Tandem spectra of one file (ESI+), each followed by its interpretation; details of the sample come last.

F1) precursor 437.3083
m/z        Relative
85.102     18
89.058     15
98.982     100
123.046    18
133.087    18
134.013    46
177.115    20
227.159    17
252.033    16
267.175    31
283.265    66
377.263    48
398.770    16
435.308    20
Ion formula probably C22H45O8+. A better scan would help confirm this. Eluted at 7.4 min.

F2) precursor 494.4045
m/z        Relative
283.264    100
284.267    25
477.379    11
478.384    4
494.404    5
Ion formula C26H56NO7+; adduct and structure open. Some main peaks are unassigned, so the spectrum may be mixed. Eluted at 7.6 min.

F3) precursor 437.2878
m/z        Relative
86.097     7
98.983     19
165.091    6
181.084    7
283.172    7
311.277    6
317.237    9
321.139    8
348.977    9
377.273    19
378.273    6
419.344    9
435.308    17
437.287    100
Fragments with one fitting formula: 86.097 C5H12N+. No confident formula. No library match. Eluted at 7.3 min.

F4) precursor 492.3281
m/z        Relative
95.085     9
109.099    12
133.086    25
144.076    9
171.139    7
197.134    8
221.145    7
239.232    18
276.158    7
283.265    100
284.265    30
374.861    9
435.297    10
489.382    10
Fragments with one fitting formula: 95.085 C7H11+. No confident formula. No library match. Eluted at 7.3 min.

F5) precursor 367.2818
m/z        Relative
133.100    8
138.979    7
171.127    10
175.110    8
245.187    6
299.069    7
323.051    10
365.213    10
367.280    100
Ion formula probably C20H40NaO4+. A better scan would help confirm this. Eluted at 7.7 min.

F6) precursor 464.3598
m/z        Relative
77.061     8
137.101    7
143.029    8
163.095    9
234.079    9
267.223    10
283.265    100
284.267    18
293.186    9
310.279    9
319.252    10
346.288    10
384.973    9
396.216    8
Ion formula probably C24H50NO7+. A better scan would help confirm this. Eluted at 7.5 min.

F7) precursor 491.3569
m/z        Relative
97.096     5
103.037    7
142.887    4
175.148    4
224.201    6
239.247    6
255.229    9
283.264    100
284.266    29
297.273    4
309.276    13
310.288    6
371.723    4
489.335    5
[M+H]+ of C26H50O8; a weak lead is CCCCCCCCCCCCCCCC(=O)OCCOCCOCCOCCOCC(=O)O or something close to it. A better scan would help confirm this. Eluted at 7.5 min.
Candidates for C26H50O8 [M+H]+, with the chance of each: CCCCCCCCCCCCCCCC(=O)OCCOCCOCCOCCOCC(=O)O (0.67); none of these (0.33)
Peak assignments: m/z 283.264 C18H35O2+; m/z 175.148 C13H19+

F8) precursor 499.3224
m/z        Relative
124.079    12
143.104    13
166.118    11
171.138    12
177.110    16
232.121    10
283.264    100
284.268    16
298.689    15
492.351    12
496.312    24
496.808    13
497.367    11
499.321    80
No confident formula. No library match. Eluted at 7.4 min.

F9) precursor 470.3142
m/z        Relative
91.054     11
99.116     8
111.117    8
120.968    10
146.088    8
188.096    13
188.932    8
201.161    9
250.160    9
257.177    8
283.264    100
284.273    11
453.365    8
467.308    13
Ion formula probably C25H44NO7+. A better scan would help confirm this. Eluted at 7.4 min.
Peak assignments: m/z 283.264 C18H35O2+ (C7H9NO5 lost); m/z 250.160 C18H20N+; m/z 111.117 C8H15+; m/z 99.116 C7H15+; m/z 91.054 C7H7+

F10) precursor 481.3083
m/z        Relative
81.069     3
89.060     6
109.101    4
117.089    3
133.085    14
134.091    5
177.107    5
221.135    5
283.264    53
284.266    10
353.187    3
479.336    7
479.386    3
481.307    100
Fragments with one fitting formula: 109.101 C8H13+, 89.060 C4H9O2+, 81.069 C6H9+. No confident formula. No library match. Eluted at 7.4 min.

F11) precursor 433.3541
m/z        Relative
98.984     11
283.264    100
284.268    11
[M+H]+ of C24H48O6; probably 2-[2-[2-(2-hydroxyethoxy)ethoxy]ethoxy]ethyl hexadecanoate, CCCCCCCCCCCCCCCC(=O)OCCOCCOCCOCCO or a near isomer. Class: Fatty Acyls. Eluted at 7.6 min.
Candidates for C24H48O6 [M+H]+, with the chance of each: 2-[2-[2-(2-hydroxyethoxy)ethoxy]ethoxy]ethyl hexadecanoate, CCCCCCCCCCCCCCCC(=O)OCCOCCOCCOCCO (0.80); none of these (0.20)
Peak assignments: m/z 283.264 C18H35O2+ (C6H14O4 lost)

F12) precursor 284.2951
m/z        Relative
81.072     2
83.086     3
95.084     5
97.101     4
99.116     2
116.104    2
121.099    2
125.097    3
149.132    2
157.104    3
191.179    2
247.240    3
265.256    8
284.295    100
Ion formula probably C18H38NO+. Eluted at 7.7 min.

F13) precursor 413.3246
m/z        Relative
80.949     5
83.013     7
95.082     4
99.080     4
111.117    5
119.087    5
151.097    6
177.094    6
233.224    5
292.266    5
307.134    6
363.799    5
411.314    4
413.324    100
Ion formula probably C24H45O5+. A better scan would help confirm this. Eluted at 7.3 min.

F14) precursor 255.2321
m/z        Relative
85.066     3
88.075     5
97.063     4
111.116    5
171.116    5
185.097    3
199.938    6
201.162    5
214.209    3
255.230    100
Ion formula probably C16H31O2+. Eluted at 7.0 min.

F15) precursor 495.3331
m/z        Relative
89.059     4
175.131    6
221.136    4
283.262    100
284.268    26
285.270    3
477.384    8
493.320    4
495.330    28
Ion formula probably C28H47O7+. A better scan would help confirm this. Eluted at 7.7 min.
Peak assignments: m/z 495.330 precursor; m/z 283.262 C18H35O2+

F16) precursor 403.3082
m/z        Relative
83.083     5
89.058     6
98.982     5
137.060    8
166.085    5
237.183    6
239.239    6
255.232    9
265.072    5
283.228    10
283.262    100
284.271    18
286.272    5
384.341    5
Ion formula probably C22H43O6+. A better scan would help confirm this. Eluted at 7.5 min.
Candidates for C22H42O6 [M+H]+, with the chance of each: Span 40, CCCCCCCCCCCCCCCC(=O)OCC(O)C1OCC(O)C1O (0.27); 2-[2-(2-hexadecanoyloxyethoxy)ethoxy]acetic acid, CCCCCCCCCCCCCCCC(=O)OCCOCCOCC(=O)O (0.05); none of these (0.68)
Peak assignments: m/z 283.262 C18H35O2+ (C4H8O4 lost); m/z 283.228 C17H31O3+ (C5H12O3 lost); m/z 255.232 C16H31O2+ (C6H12O4 lost); m/z 137.060 C8H9O2+

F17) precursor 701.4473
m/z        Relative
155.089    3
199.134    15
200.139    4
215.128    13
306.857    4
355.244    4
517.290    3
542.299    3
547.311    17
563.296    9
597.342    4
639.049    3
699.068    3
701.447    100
Ion formula probably C35H66NaO12+. This ion alone may not settle the call. Eluted at 7.0 min.
Peak assignments: m/z 701.447 precursor; m/z 355.244 C18H36NaO5+; m/z 215.128 C11H19O4+; m/z 199.134 C11H19O3+

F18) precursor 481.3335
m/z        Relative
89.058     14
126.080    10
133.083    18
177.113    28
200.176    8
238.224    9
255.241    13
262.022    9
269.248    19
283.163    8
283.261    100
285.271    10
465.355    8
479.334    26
No confident formula. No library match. Eluted at 7.3 min.

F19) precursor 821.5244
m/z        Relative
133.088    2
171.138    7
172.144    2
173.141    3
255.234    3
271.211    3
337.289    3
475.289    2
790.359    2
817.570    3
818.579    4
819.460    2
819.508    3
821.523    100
Ion formula probably C40H78NaO15+. A better scan would help confirm this. Eluted at 7.0 min.

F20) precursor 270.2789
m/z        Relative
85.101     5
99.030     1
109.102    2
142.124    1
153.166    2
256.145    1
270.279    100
Ion formula probably C17H36NO+. Eluted at 7.6 min.
Peak assignments: m/z 270.279 precursor; m/z 109.102 C8H13+ (C9H23NO lost); m/z 85.101 C6H13+ (C11H23NO lost)

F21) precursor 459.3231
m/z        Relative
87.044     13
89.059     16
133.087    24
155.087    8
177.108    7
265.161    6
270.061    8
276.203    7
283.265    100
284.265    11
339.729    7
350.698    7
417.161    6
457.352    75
Fragments with one fitting formula: 89.059 C4H9O2+, 87.044 C4H7O2+. No confident formula. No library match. Eluted at 7.4 min.

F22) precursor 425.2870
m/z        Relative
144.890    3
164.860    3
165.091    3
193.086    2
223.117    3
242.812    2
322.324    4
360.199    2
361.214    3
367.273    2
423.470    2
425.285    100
Ion formula probably C22H42NaO6+. A better scan would help confirm this. Eluted at 7.5 min.

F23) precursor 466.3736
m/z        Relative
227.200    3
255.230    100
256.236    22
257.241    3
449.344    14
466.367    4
[M+NH4]+ of C24H48O7; a weak lead is CCCCCCCCCCCCCC(=O)OCCOCCOCCOCCOCCO or something close to it. Class: Fatty Acyls. Eluted at 7.0 min.
Candidates for C24H48O7 [M+NH4]+, with the chance of each: CCCCCCCCCCCCCC(=O)OCCOCCOCCOCCOCCO (0.66); none of these (0.34)
Peak assignments: m/z 449.344 C24H49O7+ (NH3 lost); m/z 255.230 C16H31O2+

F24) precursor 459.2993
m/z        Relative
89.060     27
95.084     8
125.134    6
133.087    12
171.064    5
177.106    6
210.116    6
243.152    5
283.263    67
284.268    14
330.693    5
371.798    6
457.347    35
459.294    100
Fragments with one fitting formula: 95.084 C7H11+, 89.060 C4H9O2+. No confident formula. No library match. Eluted at 7.4 min.

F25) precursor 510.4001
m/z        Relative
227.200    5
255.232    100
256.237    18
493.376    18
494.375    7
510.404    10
[M+NH4]+ of C26H52O8; a weak lead is CCCCCCCCCCCCCC(=O)OCCOCCOCCOCCOCCOCCO or something close to it. Class: Fatty Acyls. Eluted at 6.9 min.
Candidates for C26H52O8 [M+NH4]+, with the chance of each: CCCCCCCCCCCCCC(=O)OCCOCCOCCOCCOCCOCCO (0.60); none of these (0.40)
Peak assignments: m/z 510.404 precursor; m/z 255.232 C16H31O2+; m/z 227.200 C14H27O2+

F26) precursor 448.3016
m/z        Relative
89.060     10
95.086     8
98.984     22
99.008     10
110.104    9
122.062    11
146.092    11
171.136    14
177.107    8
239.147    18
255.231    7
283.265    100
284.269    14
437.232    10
Fragments with one fitting formula: 146.092 C5H12N3O2+, 99.008 C4H3O3+, 89.060 C4H9O2+. No confident formula. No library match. Eluted at 7.4 min.

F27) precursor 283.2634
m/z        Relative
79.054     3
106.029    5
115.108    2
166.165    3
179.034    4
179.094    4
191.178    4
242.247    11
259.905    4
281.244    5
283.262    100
Ion formula C18H35O2+; adduct and structure open. A better scan would help confirm this. Eluted at 7.5 min.

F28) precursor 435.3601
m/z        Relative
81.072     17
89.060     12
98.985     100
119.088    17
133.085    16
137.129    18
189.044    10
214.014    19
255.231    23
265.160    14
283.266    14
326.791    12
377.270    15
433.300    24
Ion formula probably C24H52O4P+. Eluted at 7.4 min.

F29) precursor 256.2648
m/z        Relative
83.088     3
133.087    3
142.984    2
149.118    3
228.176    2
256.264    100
Ion formula C16H34NO+; adduct and structure open. A better scan would help confirm this. Eluted at 7.0 min.

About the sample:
Source: Homo sapiens
MS platform: maXis impact HD
Extract: 90% ethanol-water
Material: stool (fecal swab)
Method: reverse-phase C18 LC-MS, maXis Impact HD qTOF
Project: American Gut Phase 1 - Metabolomics
Accession: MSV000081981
